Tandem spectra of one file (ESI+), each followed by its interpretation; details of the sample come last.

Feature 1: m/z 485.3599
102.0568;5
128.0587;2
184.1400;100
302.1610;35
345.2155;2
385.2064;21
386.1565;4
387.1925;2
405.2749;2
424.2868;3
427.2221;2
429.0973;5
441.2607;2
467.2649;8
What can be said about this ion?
Ion formula C26H49N2O6+; adduct and structure open. A better scan would help confirm this. Some main peaks are unassigned, so the spectrum may be mixed. Observed at 3.1 min.

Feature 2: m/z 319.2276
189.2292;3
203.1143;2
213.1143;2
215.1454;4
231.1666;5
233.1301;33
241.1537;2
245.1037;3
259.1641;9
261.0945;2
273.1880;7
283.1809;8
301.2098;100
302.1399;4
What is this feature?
Ion formula C20H31O3+; adduct and structure open. A better scan would help confirm this. Some main peaks are unassigned, so the spectrum may be mixed. Observed at 3.2 min.

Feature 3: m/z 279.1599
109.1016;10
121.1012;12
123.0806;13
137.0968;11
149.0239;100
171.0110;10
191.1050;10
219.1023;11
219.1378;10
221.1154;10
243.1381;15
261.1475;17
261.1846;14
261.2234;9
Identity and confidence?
Ion C16H23O4+, likely [M+H]+ of C16H22O4; structure open. Likely class: Benzene and substituted derivatives. Confidence 0.85. Observed at 3.2 min.

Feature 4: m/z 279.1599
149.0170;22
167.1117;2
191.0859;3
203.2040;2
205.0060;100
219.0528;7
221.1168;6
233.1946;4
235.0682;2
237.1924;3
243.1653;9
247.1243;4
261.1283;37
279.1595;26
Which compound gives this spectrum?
Ion formula C16H23O4+; adduct and structure open. A better scan would help confirm this. Some main peaks are unassigned, so the spectrum may be mixed. Observed at 3.2 min.

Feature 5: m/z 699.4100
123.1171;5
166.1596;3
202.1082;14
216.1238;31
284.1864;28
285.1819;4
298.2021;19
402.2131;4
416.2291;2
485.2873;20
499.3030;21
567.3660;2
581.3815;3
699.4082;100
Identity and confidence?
Fragments with one fitting formula: 166.1596 C11H20N+, 123.1171 C9H15+. Observed at 3.2 min.

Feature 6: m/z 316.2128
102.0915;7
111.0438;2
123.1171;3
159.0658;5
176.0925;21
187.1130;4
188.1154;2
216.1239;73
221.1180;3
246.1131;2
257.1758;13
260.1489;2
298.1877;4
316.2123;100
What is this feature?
Ion C16H30NO5+, likely [M+H]+ of C16H29NO5; structure open. Confidence 0.76. Observed at 3.2 min.
Structure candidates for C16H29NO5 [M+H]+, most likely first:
  37% COC(=O)CCC(=O)OCCN1C(C)(C)CC(O)CC1(C)C
  17% C=C(CC(=O)OC)OOCCN1C(C)(C)CC(O)CC1(C)C
  46% none of these

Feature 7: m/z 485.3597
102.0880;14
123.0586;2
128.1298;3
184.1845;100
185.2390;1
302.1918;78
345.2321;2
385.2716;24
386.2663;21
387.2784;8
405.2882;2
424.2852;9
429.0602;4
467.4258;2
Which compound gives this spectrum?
Ion formula C26H49N2O6+; adduct and structure open. A better scan would help confirm this. Some main peaks are unassigned, so the spectrum may be mixed. Observed at 3.3 min.

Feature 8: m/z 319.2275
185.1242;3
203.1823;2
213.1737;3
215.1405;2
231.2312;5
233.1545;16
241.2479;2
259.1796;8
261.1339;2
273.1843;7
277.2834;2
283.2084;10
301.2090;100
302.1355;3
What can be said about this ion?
Ion formula C20H31O3+; adduct and structure open. Some main peaks are unassigned, so the spectrum may be mixed. Observed at 3.3 min.

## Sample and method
Sample origin: Homo sapiens
Mass spectrometer: LTQ Velos ETD
Method: LC-MS/MS lipidomics, positive mode
Material: cerebrospinal fluid
Clinical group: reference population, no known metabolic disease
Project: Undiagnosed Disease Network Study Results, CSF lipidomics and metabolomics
